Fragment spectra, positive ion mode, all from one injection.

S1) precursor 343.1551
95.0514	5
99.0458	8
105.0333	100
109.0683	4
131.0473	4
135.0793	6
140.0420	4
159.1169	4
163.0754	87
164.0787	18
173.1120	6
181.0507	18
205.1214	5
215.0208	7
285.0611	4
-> Tentatively Di(propylene glycol) dibenzoate, CC(COCC(C)OC(=O)c1ccccc1)OC(=O)c1ccccc1 (C20H22O5, [M+H]+). Likely class: Benzene and substituted derivatives. (p = 0.58). Elutes at 4.1 min.
Candidates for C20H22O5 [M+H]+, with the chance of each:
  0.58 Di(propylene glycol) dibenzoate, CC(COCC(C)OC(=O)c1ccccc1)OC(=O)c1ccccc1
  0.11 2-(2-benzoyloxypropoxy)propyl benzoate, CC(COC(=O)c1ccccc1)OCC(C)OC(=O)c1ccccc1
  0.10 3-(3-benzoyloxypropoxy)propyl benzoate, O=C(OCCCOCCCOC(=O)c1ccccc1)c1ccccc1
  0.09 2-(1-benzoyloxypropan-2-yloxy)propyl benzoate, CC(COC(=O)c1ccccc1)OC(C)COC(=O)c1ccccc1
  0.12 not listed
Annotated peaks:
  99.0458 = C5H7O2+
  105.0333 = C7H5O+
  135.0793 = C9H11O+
  159.1169 = C12H15+ loss of C8H8O5
  163.0754 = C10H11O2+ loss of C10H12O3
  181.0507 = C9H9O4+ loss of C11H14O
  205.1214 = C13H17O2+ loss of C7H6O3

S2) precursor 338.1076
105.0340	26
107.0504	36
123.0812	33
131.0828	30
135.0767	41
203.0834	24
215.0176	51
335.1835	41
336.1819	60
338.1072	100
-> Ion formula probably C18H18NaO5+. The selected precursor is its M+1 isotope peak. (p = 0.67). Elutes at 4.2 min.

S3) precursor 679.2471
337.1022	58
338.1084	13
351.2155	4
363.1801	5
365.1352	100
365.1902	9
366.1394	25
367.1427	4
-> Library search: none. Candidate ion formulas, none certain: C29H43O18+, score 0.30. Elutes at 4.2 min.

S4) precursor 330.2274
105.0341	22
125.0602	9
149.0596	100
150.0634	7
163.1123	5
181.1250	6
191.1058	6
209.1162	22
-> C17H32NO5+; most likely C17H28O5 as [M+NH4]+. No structure assigned. This scan alone may not settle the call. (p = 0.76). Elutes at 4.3 min.
Annotated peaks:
  105.0341 = C7H5O+
  125.0602 = C7H9O2+
  149.0596 = C9H9O2+ loss of C8H23NO3
  163.1123 = C11H15O+ loss of C6H17NO4

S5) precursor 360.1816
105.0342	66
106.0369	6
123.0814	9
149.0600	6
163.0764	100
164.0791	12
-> Tentatively Di(propylene glycol) dibenzoate, CC(COCC(C)OC(=O)c1ccccc1)OC(=O)c1ccccc1 (C20H22O5, [M+NH4]+). Likely class: Benzene and substituted derivatives. (p = 0.63). Elutes at 4.4 min.
Candidates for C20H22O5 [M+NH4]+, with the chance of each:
  0.63 Di(propylene glycol) dibenzoate, CC(COCC(C)OC(=O)c1ccccc1)OC(=O)c1ccccc1
  0.14 2-(2-benzoyloxypropoxy)propyl benzoate, CC(COC(=O)c1ccccc1)OCC(C)OC(=O)c1ccccc1
  0.06 2-(1-benzoyloxypropan-2-yloxy)propyl benzoate, CC(COC(=O)c1ccccc1)OC(C)COC(=O)c1ccccc1
  0.04 3-(3-benzoyloxypropoxy)propyl benzoate, O=C(OCCCOCCCOC(=O)c1ccccc1)c1ccccc1
  0.13 not listed
Annotated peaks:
  105.0342 = C7H5O+
  123.0814 = C8H11O+
  149.0600 = C9H9O2+
  163.0764 = C10H11O2+ loss of C10H15NO3

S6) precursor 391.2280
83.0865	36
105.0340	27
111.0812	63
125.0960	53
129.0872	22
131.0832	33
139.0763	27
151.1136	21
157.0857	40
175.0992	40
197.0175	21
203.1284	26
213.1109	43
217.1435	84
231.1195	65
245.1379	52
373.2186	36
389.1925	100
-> Ion formula probably C20H33F2O5+. This scan alone may not settle the call. (p = 0.89). Elutes at 4.4 min.
Annotated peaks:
  83.0865 = C6H11+
  111.0812 = C7H11O+
  125.0960 = C8H13O+
  157.0857 = C8H13O3+
  203.1284 = C10H19O4+ loss of C10H14F2O
  217.1435 = C11H21O4+ loss of C9H12F2O
  231.1195 = C12H17F2O2+ loss of C8H16O3
  373.2186 = C20H31F2O4+ loss of H2O

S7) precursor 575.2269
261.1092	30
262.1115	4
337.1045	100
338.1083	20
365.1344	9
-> Ion formula probably C31H36NaO9+. (p = 0.60). Elutes at 4.5 min.
Annotated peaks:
  261.1092 = C13H18NaO4+
  365.1344 = C20H22NaO5+

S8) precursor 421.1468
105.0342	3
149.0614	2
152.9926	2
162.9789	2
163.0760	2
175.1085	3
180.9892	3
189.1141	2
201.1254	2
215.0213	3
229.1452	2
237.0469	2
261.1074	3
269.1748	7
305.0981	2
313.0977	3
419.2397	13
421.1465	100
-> Ion formula probably C19H26NaO9+. This scan alone may not settle the call. (p = 0.74). Elutes at 4.5 min.
Annotated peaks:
  105.0342 = C7H5O+
  149.0614 = C9H9O2+
  163.0760 = C10H11O2+
  175.1085 = C10H16NaO+
  189.1141 = C9H17O4+
  215.0213 = C8H7O7+
  229.1452 = C12H21O4+ loss of C7H5NaO5
  261.1074 = C13H18NaO4+ loss of C6H8O5
  305.0981 = C14H18NaO6+ loss of C5H8O3
  421.1465 = C19H26NaO9+ precursor

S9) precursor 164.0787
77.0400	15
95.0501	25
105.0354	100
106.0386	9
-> The ion is C10H11O2+. The selected precursor is its M+1 isotope peak. (p = 0.97). Elutes at 4.5 min.

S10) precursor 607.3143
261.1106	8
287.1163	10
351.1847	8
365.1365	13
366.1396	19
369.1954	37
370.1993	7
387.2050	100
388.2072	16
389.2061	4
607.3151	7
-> C33H43N4O7+; most likely C33H42N4O7 as [M+H]+. No structure assigned. Likely class: Tetrapyrroles and derivatives. This scan alone may not settle the call. (p = 0.77). Elutes at 4.7 min.

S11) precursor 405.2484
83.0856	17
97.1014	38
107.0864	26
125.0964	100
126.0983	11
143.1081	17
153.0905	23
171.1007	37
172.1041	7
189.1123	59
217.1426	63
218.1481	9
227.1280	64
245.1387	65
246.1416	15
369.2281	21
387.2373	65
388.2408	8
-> Ion formula probably C20H37O8+. Elutes at 4.7 min.
Annotated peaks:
  83.0856 = C6H11+
  97.1014 = C7H13+
  107.0864 = C8H11+
  125.0964 = C8H13O+
  143.1081 = C8H15O2+
  153.0905 = C9H13O2+
  171.1007 = C9H15O3+
  189.1123 = C9H17O4+
  217.1426 = C11H21O4+ loss of C9H16O4
  227.1280 = C12H19O4+ loss of C8H18O4
  245.1387 = C12H21O5+ loss of C8H16O3
  369.2281 = C20H33O6+ loss of 2 H2O
  387.2373 = C20H35O7+ loss of H2O

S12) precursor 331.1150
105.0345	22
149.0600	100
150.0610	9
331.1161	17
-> C16H20NaO6+; most likely C16H20O6 as [M+Na]+. No structure assigned. (p = 0.84). Elutes at 4.8 min.
Candidates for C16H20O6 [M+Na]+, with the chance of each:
  0.09 2-[2-(2-prop-2-enoyloxyethoxy)ethoxy]ethyl benzoate, C=CC(=O)OCCOCCOCCOC(=O)c1ccccc1
  0.08 CCOC(=O)CC1(C2(c3ccccc3)OCCO2)OCCO1
  0.83 not listed
Annotated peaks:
  105.0345 = C7H5O+
  149.0600 = C9H9O2+ loss of C7H11NaO4
  331.1161 = C16H20NaO6+ precursor

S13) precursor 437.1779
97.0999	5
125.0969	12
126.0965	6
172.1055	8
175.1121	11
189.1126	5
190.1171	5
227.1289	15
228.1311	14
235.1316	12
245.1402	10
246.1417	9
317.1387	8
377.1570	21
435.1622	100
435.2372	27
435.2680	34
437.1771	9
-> C20H30NaO9+; most likely C20H30O9 as [M+Na]+. No structure assigned. Elutes at 4.8 min.

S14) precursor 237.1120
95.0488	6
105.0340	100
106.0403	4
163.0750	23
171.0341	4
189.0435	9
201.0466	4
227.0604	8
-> C13H17O4+; most likely C13H16O4 as [M+H]+. No structure assigned. Likely class: Benzene and substituted derivatives. (p = 0.89). Elutes at 4.8 min.
Annotated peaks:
  95.0488 = C6H7O+ loss of C7H10O3
  105.0340 = C7H5O+ loss of C6H12O3
  163.0750 = C10H11O2+ loss of C3H6O2

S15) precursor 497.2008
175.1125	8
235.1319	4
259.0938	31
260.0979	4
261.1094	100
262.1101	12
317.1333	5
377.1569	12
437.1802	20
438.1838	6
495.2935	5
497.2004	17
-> Ion formula probably C22H34NaO11+. This scan alone may not settle the call. (p = 0.75). Elutes at 4.8 min.
Annotated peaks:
  175.1125 = C12H15O+
  259.0938 = C13H16NaO4+
  261.1094 = C13H18NaO4+
  317.1333 = C16H22NaO5+ loss of C6H12O6
  437.1802 = C20H30NaO9+ loss of C2H4O2
  497.2004 = C22H34NaO11+ precursor

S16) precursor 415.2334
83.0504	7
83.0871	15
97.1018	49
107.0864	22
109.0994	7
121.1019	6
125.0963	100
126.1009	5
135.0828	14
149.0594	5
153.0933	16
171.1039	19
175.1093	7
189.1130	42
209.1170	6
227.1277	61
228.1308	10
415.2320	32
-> Ion formula probably C21H35O8+. (p = 0.67). Elutes at 4.9 min.
Annotated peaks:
  83.0504 = C5H7O+
  83.0871 = C6H11+
  97.1018 = C7H13+
  107.0864 = C8H11+
  121.1019 = C9H13+
  125.0963 = C8H13O+
  149.0594 = C9H9O2+
  171.1039 = C9H15O3+
  189.1130 = C9H17O4+
  209.1170 = C12H17O3+
  227.1277 = C12H19O4+ loss of C9H16O4
  415.2320 = C21H35O8+ precursor

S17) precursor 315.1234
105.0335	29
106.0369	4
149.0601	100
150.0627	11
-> Tentatively Diethylene glycol dibenzoate, O=C(OCCOCCOC(=O)c1ccccc1)c1ccccc1 (C18H18O5, [M+H]+). (p = 0.56). Elutes at 4.9 min.
Candidates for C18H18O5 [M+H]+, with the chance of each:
  0.56 Diethylene glycol dibenzoate, O=C(OCCOCCOC(=O)c1ccccc1)c1ccccc1
  0.44 not listed
Annotated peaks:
  105.0335 = C7H5O+
  149.0601 = C9H9O2+ loss of C9H10O3

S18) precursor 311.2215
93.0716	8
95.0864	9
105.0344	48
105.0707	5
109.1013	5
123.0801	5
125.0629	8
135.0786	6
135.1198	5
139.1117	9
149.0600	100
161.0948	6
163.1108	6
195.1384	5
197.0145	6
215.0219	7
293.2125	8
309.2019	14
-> C18H31O4+; most likely C18H30O4 as [M+H]+. No structure assigned. (p = 0.74). Elutes at 4.9 min.
Annotated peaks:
  93.0716 = C7H9+
  95.0864 = C7H11+
  105.0344 = C7H5O+
  105.0707 = C8H9+
  109.1013 = C8H13+
  123.0801 = C8H11O+ loss of C10H20O3
  139.1117 = C9H15O+ loss of C9H16O3
  149.0600 = C9H9O2+ loss of C9H22O2
  161.0948 = C11H13O+ loss of C7H18O3
  163.1108 = C11H15O+ loss of C7H16O3
  195.1384 = C12H19O2+ loss of C6H12O2
  293.2125 = C18H29O3+ loss of H2O

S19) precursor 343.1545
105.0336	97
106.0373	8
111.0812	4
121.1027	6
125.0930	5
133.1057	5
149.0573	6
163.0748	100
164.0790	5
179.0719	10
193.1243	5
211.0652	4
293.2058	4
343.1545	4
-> Tentatively Di(propylene glycol) dibenzoate, CC(COCC(C)OC(=O)c1ccccc1)OC(=O)c1ccccc1 (C20H22O5, [M+H]+). Likely class: Benzene and substituted derivatives. (p = 0.59). Elutes at 5.0 min.
Candidates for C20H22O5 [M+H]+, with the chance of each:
  0.59 Di(propylene glycol) dibenzoate, CC(COCC(C)OC(=O)c1ccccc1)OC(=O)c1ccccc1
  0.11 2-(2-benzoyloxypropoxy)propyl benzoate, CC(COC(=O)c1ccccc1)OCC(C)OC(=O)c1ccccc1
  0.10 3-(3-benzoyloxypropoxy)propyl benzoate, O=C(OCCCOCCCOC(=O)c1ccccc1)c1ccccc1
  0.09 2-(1-benzoyloxypropan-2-yloxy)propyl benzoate, CC(COC(=O)c1ccccc1)OC(C)COC(=O)c1ccccc1
  0.11 not listed
Annotated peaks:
  105.0336 = C7H5O+
  111.0812 = C7H11O+
  121.1027 = C9H13+
  163.0748 = C10H11O2+ loss of C10H12O3
  179.0719 = C10H11O3+ loss of C10H12O2
  193.1243 = C12H17O2+ loss of C8H6O3
  343.1545 = C20H23O5+ precursor

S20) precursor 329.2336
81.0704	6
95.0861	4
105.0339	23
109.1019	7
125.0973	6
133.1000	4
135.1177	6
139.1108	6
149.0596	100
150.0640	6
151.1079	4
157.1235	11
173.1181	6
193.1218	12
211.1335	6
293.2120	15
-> A weak lead: FA 18:2;O3, C18H32O5, [M+H]+. (p = 0.57). Elutes at 5.0 min.
Annotated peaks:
  81.0704 = C6H9+
  95.0861 = C7H11+
  105.0339 = C7H5O+
  109.1019 = C8H13+
  125.0973 = C8H13O+
  133.1000 = C10H13+ loss of C8H20O5
  135.1177 = C10H15+ loss of C8H18O5
  139.1108 = C9H15O+ loss of C9H18O4
  149.0596 = C9H9O2+ loss of C9H24O3
  157.1235 = C9H17O2+ loss of C9H16O3
  173.1181 = C9H17O3+ loss of C9H16O2
  211.1335 = C12H19O3+ loss of C6H14O2
  293.2120 = C18H29O3+ loss of 2 H2O

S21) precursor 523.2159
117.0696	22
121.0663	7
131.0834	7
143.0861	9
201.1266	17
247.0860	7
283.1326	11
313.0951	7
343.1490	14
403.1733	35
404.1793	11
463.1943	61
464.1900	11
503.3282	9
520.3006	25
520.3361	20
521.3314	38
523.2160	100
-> Ion formula probably C24H36NaO11+. (p = 0.81). Elutes at 5.0 min.
Annotated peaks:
  117.0696 = C9H9+
  121.0663 = C8H9O+
  143.0861 = C11H11+
  313.0951 = C14H17O8+
  343.1490 = C18H24NaO5+ loss of C6H12O6
  463.1943 = C22H32NaO9+ loss of C2H4O2
  523.2160 = C24H36NaO11+ precursor

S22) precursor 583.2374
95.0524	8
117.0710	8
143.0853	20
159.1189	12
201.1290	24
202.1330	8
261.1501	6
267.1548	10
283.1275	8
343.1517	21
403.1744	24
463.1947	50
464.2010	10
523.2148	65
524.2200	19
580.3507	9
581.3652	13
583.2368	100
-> Ion formula probably C26H40NaO13+. (p = 0.58). Elutes at 5.0 min.
Annotated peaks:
  117.0710 = C9H9+
  159.1189 = C12H15+
  201.1290 = C14H17O+
  261.1501 = C16H21O3+
  267.1548 = C13H24NaO4+
  343.1517 = C18H24NaO5+
  403.1744 = C20H28NaO7+ loss of C6H12O6
  523.2148 = C24H36NaO11+ loss of C2H4O2
  583.2368 = C26H40NaO13+ precursor

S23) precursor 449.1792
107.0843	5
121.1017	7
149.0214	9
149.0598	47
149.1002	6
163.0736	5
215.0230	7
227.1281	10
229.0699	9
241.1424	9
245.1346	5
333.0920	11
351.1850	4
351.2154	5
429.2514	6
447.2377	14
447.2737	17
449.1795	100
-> Ion formula probably C21H30NaO9+. This scan alone may not settle the call. (p = 0.88). Elutes at 5.1 min.
Annotated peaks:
  121.1017 = C9H13+
  149.0214 = C6H6NaO3+
  149.0598 = C9H9O2+
  163.0736 = C8H12NaO2+
  333.0920 = C15H18NaO7+ loss of C6H12O2
  351.1850 = C19H27O6+ loss of C2H3NaO3
  449.1795 = C21H30NaO9+ precursor

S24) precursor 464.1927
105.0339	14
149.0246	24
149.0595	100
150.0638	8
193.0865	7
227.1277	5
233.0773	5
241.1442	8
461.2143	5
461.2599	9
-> C23H30NO9+; most likely C23H26O9 as [M+NH4]+. No structure assigned. Likely class: Benzene and substituted derivatives. This scan alone may not settle the call. (p = 0.90). Elutes at 5.1 min.
Candidates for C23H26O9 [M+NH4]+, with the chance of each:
  0.07 O=C(OCCOCCOC(=O)c1ccccc1C(=O)OCCOCCO)c1ccccc1 (in silico)
  0.07 O=C(OCCOCCOCCOCCOC(=O)c1ccccc1C(=O)O)c1ccccc1 (in silico)
  0.86 not listed
Annotated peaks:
  105.0339 = C7H5O+
  149.0246 = C8H5O3+
  149.0595 = C9H9O2+
  193.0865 = C11H13O3+
  227.1277 = C12H19O4+
  241.1442 = C13H21O4+

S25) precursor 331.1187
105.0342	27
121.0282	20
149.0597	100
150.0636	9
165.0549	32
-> C18H19O6+; most likely C18H18O6 as [M+H]+. No structure assigned. Likely class: Benzene and substituted derivatives. This scan alone may not settle the call. (p = 0.93). Elutes at 5.2 min.
Candidates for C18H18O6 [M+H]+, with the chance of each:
  0.15 O=C(OCCOCCOC(=O)c1ccc(O)cc1)c1ccccc1 (in silico)
  0.06 O=C(OCCOCCOC(=O)c1ccccc1O)c1ccccc1 (in silico)
  0.79 not listed
Annotated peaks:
  105.0342 = C7H5O+
  121.0282 = C7H5O2+
  149.0597 = C9H9O2+ loss of C9H10O4
  165.0549 = C9H9O3+ loss of C9H10O3

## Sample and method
Organism: Homo sapiens
Mass spectrometer: maXis
Preparation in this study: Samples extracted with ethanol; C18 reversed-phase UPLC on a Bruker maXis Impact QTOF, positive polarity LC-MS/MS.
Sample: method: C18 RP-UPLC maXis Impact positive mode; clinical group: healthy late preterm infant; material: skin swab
